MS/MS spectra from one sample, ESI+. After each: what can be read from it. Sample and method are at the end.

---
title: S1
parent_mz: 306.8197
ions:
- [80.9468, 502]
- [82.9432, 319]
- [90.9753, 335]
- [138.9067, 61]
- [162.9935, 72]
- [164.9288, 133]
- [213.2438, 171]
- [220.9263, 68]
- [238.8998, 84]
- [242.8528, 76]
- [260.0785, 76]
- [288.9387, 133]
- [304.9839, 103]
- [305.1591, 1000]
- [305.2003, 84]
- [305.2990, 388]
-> Likely inorganic or metal-containing ion. A better scan would help confirm this. Elutes at 13.2 min.

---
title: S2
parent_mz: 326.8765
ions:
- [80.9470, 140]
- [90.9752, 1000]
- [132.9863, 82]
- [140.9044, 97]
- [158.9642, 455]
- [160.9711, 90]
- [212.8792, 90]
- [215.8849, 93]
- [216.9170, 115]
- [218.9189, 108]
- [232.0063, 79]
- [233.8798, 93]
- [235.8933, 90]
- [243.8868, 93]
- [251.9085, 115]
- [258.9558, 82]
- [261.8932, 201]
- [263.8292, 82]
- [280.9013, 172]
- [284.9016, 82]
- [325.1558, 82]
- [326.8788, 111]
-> Likely inorganic or metal-containing ion. A better scan would help confirm this. Elutes at 13.2 min.

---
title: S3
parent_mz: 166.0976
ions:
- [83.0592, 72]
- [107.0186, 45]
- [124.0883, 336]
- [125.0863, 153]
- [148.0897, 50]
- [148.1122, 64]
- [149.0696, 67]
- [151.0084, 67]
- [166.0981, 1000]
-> Best ion formula, uncertain: C8H12N3O+. A better scan would help confirm this. Elutes at 13.2 min.

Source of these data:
Organism: Mus musculus
MS platform: maXis
Title: CalTech murine model autism study
